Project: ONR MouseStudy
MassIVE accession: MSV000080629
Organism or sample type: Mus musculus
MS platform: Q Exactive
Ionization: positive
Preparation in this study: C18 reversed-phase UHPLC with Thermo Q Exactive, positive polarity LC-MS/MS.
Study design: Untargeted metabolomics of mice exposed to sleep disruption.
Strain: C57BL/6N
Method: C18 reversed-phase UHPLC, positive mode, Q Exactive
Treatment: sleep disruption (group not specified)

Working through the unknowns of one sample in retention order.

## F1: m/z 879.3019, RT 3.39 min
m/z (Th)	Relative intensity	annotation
137.060	14
145.028	10	C9H5O2+
165.055	34	C9H9O3+
167.071	12	C9H11O3+
175.037	8	C8H8NaO3+
177.055	100	C10H9O3+
205.047	75	C9H10NaO4+
415.137	9
429.150	9
469.146	9
ID: Tentative composition C43H52NaO18+. (p = 0.66)

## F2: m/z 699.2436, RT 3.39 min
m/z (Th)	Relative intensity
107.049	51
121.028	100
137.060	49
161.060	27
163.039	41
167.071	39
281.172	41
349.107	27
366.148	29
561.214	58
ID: Ranked ion formulas (unconfirmed): C25H44N2NaO19+ (100% of fragment height). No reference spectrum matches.

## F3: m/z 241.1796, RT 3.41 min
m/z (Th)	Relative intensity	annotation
71.086	93	C5H11+
93.070	15	C7H9+
99.081	100	C6H11O+
107.086	23	C8H11+
121.101	15	C9H13+
139.112	14	C9H15O+
149.096	14
187.148	14	C14H19+
205.159	41	C14H21O+
223.170	43	C14H23O2+
ID: Tentatively the lipid FA 14:2;O (C14H24O3, [M+H]+). (p = 0.58)

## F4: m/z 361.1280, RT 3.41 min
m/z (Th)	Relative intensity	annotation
147.044	16	C9H7O2+
167.071	23	C9H11O3+
175.039	12	C10H7O3+
179.070	59	C10H11O3+
207.065	23	C11H11O4+
269.080	12	C16H13O4+
329.102	100	C18H17O6+
330.106	35
333.133	34	C18H21O6+
361.127	17	C19H21O7+ (precursor)
ID: Ion C19H21O7+, likely [M+H]+ of C19H20O7; structure open. (p = 0.73)

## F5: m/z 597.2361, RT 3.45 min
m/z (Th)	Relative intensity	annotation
131.049	13	C9H7O+
137.060	10
147.044	10	C9H7O2+
161.060	12	C10H9O2+
163.076	12	C10H11O2+
167.070	50	C9H11O3+
179.070	16	C10H11O3+
181.050	71	C9H9O4+
191.070	100	C11H11O3+
192.074	12
ID: Ion C32H37O11+, likely [M+H]+ of C32H36O11; structure open. Class: Furanoid lignans. (p = 0.76)

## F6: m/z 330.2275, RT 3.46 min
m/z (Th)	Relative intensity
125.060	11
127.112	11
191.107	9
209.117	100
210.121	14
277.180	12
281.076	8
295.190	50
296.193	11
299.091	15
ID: Ion C17H32NO5+, likely [M+NH4]+ of C17H28O5; structure open. Some main peaks are unassigned, so the spectrum may be mixed.

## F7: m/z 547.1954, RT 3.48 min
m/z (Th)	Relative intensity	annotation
105.034	100	C7H5O+
107.049	80	C7H7O+
145.065	15	C10H9O+
151.075	40	C9H11O2+
167.070	14	C9H11O3+
177.055	14	C10H9O3+
203.070	16	C12H11O3+
267.085	25	C13H15O6+
323.091	21	C19H15O5+
355.119	20	C20H19O6+
ID: Tentative composition C31H31O9+. This ion alone may not settle the call. (p = 0.53)

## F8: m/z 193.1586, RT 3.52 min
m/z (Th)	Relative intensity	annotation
93.070	16	C7H9+
105.070	13	C8H9+
107.086	21	C8H11+
119.086	17	C9H11+
133.101	34	C10H13+
135.117	100	C10H15+
136.120	12
161.060	18
175.148	41	C13H19+
193.159	15	C13H21O+ (precursor)
ID: Ion C13H21O+, likely [M+H]+ of C13H20O; structure open. (p = 0.80).
Possible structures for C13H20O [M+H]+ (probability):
Ionone, CC(=O)C=CC1C(C)=CCCC1(C)C (0.10)
1-(3-methyl-6-prop-1-en-2-ylcyclohex-2-en-1-yl)propan-2-one, C=C(C)C1CCC(C)=CC1CC(C)=O (0.05)
pseudoionone, CC(=O)C=CC=C(C)CCC=C(C)C (0.04)
not listed (0.81)

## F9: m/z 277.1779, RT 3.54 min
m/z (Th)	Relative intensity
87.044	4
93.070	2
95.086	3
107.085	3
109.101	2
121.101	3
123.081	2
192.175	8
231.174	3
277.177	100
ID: Low-mass fragments fit 121.101 C9H13+, 109.101 C8H13+, 107.085 C8H11+, 95.086 C7H11+, 93.070 C7H9+, 87.044 C4H7O2+. No confident formula. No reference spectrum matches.

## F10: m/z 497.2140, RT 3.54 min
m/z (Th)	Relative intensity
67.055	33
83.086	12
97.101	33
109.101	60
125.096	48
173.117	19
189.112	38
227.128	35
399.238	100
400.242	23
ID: Mass differences fit H3PO4 to 399.238. Low-mass fragments fit 109.101 C8H13+, 97.101 C7H13+, 83.086 C6H11+, 67.055 C5H7+. Ranked ion formulas (unconfirmed): C21H38O11P+ (92% of fragment height). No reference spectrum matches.

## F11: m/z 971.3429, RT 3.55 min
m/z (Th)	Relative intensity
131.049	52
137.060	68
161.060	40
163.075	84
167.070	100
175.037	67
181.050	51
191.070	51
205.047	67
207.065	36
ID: Tentative composition C47H56NO21+. The selected precursor is its M+1 isotope peak. (p = 0.70)

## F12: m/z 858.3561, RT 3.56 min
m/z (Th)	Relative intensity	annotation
137.060	14
167.070	100	C9H11O3+
173.060	18	C11H9O2+
181.050	38	C9H9O4+
191.071	26	C11H11O3+
209.081	18	C11H13O4+
357.134	19	C20H21O6+
417.154	61	C22H25O8+
418.157	13
565.207	18	C31H33O10+
ID: [M+NH4]+ of C43H52O17; a weak lead is COc1cc(C(O)C(CO)Oc2c(OC)cc(C(O)C(CO)Oc3c(OC)cc(C4OCC5C(c6cc(OC)c(O)c(OC)c6)OCC45)cc3OC)cc2OC)ccc1O or something close to it. (p = 0.51).
Possible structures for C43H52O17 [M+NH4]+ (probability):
COc1cc(C(O)C(CO)Oc2c(OC)cc(C(O)C(CO)Oc3c(OC)cc(C4OCC5C(c6cc(OC)c(O)c(OC)c6)OCC45)cc3OC)cc2OC)ccc1O (0.13)
5'-Methoxyhedyotisol A, COc1cc(C(O)C(CO)Oc2c(OC)cc(C3OCC4C(c5cc(OC)c(OC(CO)C(O)c6cc(OC)c(O)c(OC)c6)c(OC)c5)OCC34)cc2OC)ccc1O (0.08)
COc1ccc(C(O)C(CO)Oc2c(OC)cc(C3OCC4C(c5cc(OC)c(OC(CO)C(O)c6cc(OC)c(O)c(OC)c6)c(OC)c5)OCC34)cc2OC)cc1O (0.05)
not listed (0.74)

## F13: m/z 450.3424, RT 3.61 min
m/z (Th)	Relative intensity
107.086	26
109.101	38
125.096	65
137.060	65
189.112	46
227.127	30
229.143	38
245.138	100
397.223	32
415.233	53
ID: Low-mass fragments fit 125.096 C8H13O+, 109.101 C8H13+, 107.086 C8H11+. Ranked ion formulas (unconfirmed): C23H48NO7+ (81% of fragment height). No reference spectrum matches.

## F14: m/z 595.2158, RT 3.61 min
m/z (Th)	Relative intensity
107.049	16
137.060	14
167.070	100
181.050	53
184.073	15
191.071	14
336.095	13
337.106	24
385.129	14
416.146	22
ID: Ranked ion formulas (unconfirmed): C32H35O11+ (96% of fragment height). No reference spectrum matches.

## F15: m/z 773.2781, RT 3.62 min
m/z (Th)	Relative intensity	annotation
107.049	14	C7H7O+
137.060	19
149.060	19	C9H9O2+
153.055	14	C8H9O3+
167.070	100	C9H11O3+
177.055	16	C10H9O3+
181.086	12	C10H13O3+
191.070	15	C11H11O3+
209.081	21	C11H13O4+
313.106	20	C18H17O5+
ID: Tentative composition C42H45O14+. (p = 0.81)

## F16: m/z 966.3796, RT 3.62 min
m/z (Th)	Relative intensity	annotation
121.028	54	C7H5O2+
137.060	35
167.070	100	C9H11O3+
181.050	27	C9H9O4+
195.065	18	C10H11O4+
233.081	20	C13H13O4+
234.088	22	C13H14O4+•
235.096	19	C13H15O4+
315.122	32	C18H19O5+
415.139	20	C22H23O8+
ID: Tentative composition C49H60NO19+. (p = 0.81)

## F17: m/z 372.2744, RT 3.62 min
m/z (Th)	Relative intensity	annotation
105.034	13	C7H5O+
107.049	100	C7H7O+
121.028	7	C7H5O2+
137.060	25
167.070	11	C9H11O3+
187.075	6	C12H11O2+
217.086	15
291.196	6	C18H27O3+
300.099	6
353.139	6
ID: Tentative composition C20H38NO5+. This ion alone may not settle the call. (p = 0.59)

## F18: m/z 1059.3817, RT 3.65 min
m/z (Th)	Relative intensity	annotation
105.033	11	C7H5O+
107.049	10	C7H7O+
167.070	14	C9H11O3+
175.037	57	C8H8NaO3+
205.047	100	C9H10NaO4+
207.065	17	C11H11O4+
218.055	20	C10H11NaO4+•
232.070	12	C11H13NaO4+•
415.137	24
429.153	25
ID: Tentative composition C53H64NaO21+. (p = 0.58)

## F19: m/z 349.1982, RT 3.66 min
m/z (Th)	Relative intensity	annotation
93.070	3	C7H9+
95.086	3	C7H11+
107.086	4	C8H11+
171.117	4	C13H15+
249.110	4	C12H18NaO4+
257.190	12	C18H25O+
285.182	4	C17H26NaO2+
303.193	3	C17H28NaO3+
331.190	5	C18H28NaO4+
349.199	100	C18H30NaO5+ (precursor)
ID: Tentative composition C18H30NaO5+. (p = 0.62)

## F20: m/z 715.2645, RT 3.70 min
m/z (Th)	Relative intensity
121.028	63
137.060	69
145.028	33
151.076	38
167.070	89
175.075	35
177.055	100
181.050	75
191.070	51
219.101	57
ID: Ranked ion formulas (unconfirmed): C29H47O20+ (97% of fragment height). If right, neutral C29H46O20, [M+H]+. Assuming C29H47O20+: peaks explained: 219.101 C13H15O3+, 191.070 C11H11O3+, 181.050 C9H9O4+, 177.055 C10H9O3+, 175.075 C11H11O2+, 167.070 C9H11O3+, 151.076 C9H11O2+, 145.028 C9H5O2+, 121.028 C7H5O2+. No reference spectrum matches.

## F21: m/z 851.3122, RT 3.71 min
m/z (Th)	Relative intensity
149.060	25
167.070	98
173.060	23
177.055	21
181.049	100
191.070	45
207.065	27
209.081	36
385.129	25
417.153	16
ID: No confident formula. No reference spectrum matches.

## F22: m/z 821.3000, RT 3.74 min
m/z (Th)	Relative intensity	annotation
137.060	43
167.070	84	C9H11O3+
173.060	22	C11H9O2+
181.049	100	C9H9O4+
191.070	62	C11H11O3+
207.065	22	C11H11O4+
209.081	18	C11H13O4+
237.075	14	C12H13O5+
355.118	17	C20H19O6+
385.129	20	C21H21O7+
ID: Tentative composition C43H49O16+. (p = 0.78)

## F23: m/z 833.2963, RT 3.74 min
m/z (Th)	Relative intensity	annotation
167.070	6	C9H11O3+
175.037	100	C8H8NaO3+
176.040	12
205.047	17	C9H10NaO4+
207.066	6	C11H11O4+
453.152	6
ID: Ion C42H50NaO16+, likely [M+Na]+ of C42H50O16; structure open. (p = 0.82).
Possible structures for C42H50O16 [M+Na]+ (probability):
COc1cc(C(O)C(CO)Oc2c(OC)cc(C3OCC4C(c5cc(OC)c(OC(CO)C(O)c6ccc(O)c(OC)c6)c(OC)c5)OCC34)cc2OC)ccc1O (0.22)
COc1cc(C(O)C(CO)Oc2ccc(C(O)C(CO)Oc3c(OC)cc(C4OCC5C(c6cc(OC)c(O)c(OC)c6)OCC45)cc3OC)cc2OC)ccc1O (0.06)
COc1cc(C(O)C(CO)Oc2c(OC)cc(C(O)C(CO)Oc3c(OC)cc(C4Oc5c(OC)cc(C=CCO)cc5C4CO)cc3OC)cc2OC)ccc1O (0.05)
COc1cc(C(O)C(CO)Oc2c(OC)cc(C3OCC4C(c5cc(OC)c(OC(CO)C(O)c6cccc(O)c6OC)c(OC)c5)OCC34)cc2OC)ccc1O (0.04)
not listed (0.63)

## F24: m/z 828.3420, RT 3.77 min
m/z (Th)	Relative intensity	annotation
137.060	13
167.070	100	C9H11O3+
173.060	22	C11H9O2+
181.049	51	C9H9O4+
191.070	24	C11H11O3+
205.047	46
416.147	19	C22H24O8+•
417.154	63	C22H25O8+
418.157	12
565.207	34	C31H33O10+
ID: [M+NH4]+ of C42H50O16; a weak lead is COc1cc(C(O)C(CO)Oc2c(OC)cc(C3OCC4C(c5cc(OC)c(OC(CO)C(O)c6ccc(O)c(OC)c6)c(OC)c5)OCC34)cc2OC)ccc1O or something close to it. (p = 0.52).
Possible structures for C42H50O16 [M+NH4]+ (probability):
COc1cc(C(O)C(CO)Oc2ccc(C(O)C(CO)Oc3c(OC)cc(C4OCC5C(c6cc(OC)c(O)c(OC)c6)OCC45)cc3OC)cc2OC)ccc1O (0.20)
COc1cc(C(O)C(CO)Oc2c(OC)cc(C3OCC4C(c5cc(OC)c(OC(CO)C(O)c6ccc(O)c(OC)c6)c(OC)c5)OCC34)cc2OC)ccc1O (0.07)
Phyllostadimer A, COc1cc(C(O)C2COC(c3cc(OC)c(O)c(OC)c3)C(C3COC(C(O)c4ccc(O)c(OC)c4)COC3c3cc(OC)c(O)c(OC)c3)CO2)ccc1O (0.03)
not listed (0.70)

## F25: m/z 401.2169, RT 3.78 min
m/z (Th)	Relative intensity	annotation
55.055	33	C4H7+
83.086	100	C6H11+
97.101	54	C7H13+
111.080	40	C7H11O+
125.096	73	C8H13O+
167.070	57	C9H11O3+
175.097	53	C8H15O4+
189.112	48	C9H17O4+
227.128	39	C12H19O4+
401.220	53	C20H33O8+ (precursor)
ID: Tentative composition C20H33O8+. (p = 0.70)

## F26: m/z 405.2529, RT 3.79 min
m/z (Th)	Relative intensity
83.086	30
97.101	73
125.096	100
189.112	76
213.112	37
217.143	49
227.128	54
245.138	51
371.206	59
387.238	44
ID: Low-mass fragments fit 97.101 C7H13+, 83.086 C6H11+. No confident formula. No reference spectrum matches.

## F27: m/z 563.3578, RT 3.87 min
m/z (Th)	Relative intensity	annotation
107.049	4	C7H7O+
121.028	10	C7H5O2+
125.096	3	C8H13O+
137.059	6
147.044	4	C9H7O2+
167.070	8	C9H11O3+
227.128	3	C12H19O4+
351.124	5
545.345	3	C32H49O7+
563.356	100	C32H51O8+ (precursor)
ID: Tentative composition C32H51O8+. (p = 0.80)

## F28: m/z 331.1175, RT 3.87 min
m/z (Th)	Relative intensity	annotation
81.070	9	C6H9+
95.086	9	C7H11+
109.101	12	C8H13+
121.101	9	C9H13+
137.060	10
173.117	9
183.081	9	C13H11O+
211.075	13	C14H11O2+
277.216	8
331.117	100	C18H19O6+ (precursor)
ID: Tentative composition C18H19O6+. (p = 0.61)

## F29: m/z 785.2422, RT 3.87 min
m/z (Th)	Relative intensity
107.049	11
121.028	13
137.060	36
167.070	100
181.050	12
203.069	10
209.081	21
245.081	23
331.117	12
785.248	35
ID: Low-mass fragments fit 107.049 C7H7O+. No confident formula. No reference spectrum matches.

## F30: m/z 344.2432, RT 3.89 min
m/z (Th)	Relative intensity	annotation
93.070	22	C7H9+
95.086	20	C7H11+
105.070	20	C8H9+
107.086	20	C8H11+
121.028	100	C7H5O2+
123.080	24	C8H11O+
137.060	29
191.070	26
291.195	44	C18H27O3+
313.106	83
ID: Tentative composition C18H34NO5+. (p = 0.59)

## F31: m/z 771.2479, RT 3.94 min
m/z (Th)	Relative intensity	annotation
121.028	31	C7H5O2+
167.070	24
175.037	26
177.054	19	C10H9O3+
181.049	18
184.073	15
191.070	16
205.047	100
609.196	19	C30H29N10OS2+
771.252	16	C36H39N10O6S2+ (precursor)
ID: Tentative composition C36H39N10O6S2+. This ion alone may not settle the call. (p = 0.72)

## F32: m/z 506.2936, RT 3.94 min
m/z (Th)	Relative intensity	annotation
97.101	24	C7H13+
109.101	24	C8H13+
125.096	50	C8H13O+
163.112	31	C11H15O+
189.112	42	C9H17O4+
227.128	100	C12H19O4+
245.138	83	C12H21O5+
265.143	24	C15H21O4+
301.163	25	C15H25O6+
471.258	42	C24H39O9+
ID: Tentative composition C24H44NO10+. A better scan would help confirm this. (p = 0.85)

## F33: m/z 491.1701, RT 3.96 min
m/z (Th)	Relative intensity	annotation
107.049	20	C7H7O+
121.028	23	C7H5O2+
167.070	100	C9H11O3+
191.070	65	C11H11O3+
199.075	25	C13H11O2+
261.091	27	C18H13O2+
289.085	64	C19H13O3+
290.091	26
321.112	75	C20H17O4+
322.116	20
ID: Ion C28H27O8+, likely [M+H]+ of C28H26O8; structure open. (p = 0.72)

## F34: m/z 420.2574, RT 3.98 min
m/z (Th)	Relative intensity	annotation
95.086	80	C7H11+
109.101	47	C8H13+
189.112	46	C9H17O4+
213.112	61	C11H17O4+
215.128	69	C11H19O4+
227.128	97	C12H19O4+
229.143	63	C12H21O4+
231.123	50	C11H19O5+
245.138	63	C12H21O5+
385.222	100	C20H33O7+
ID: Tentative composition C20H38NO8+.
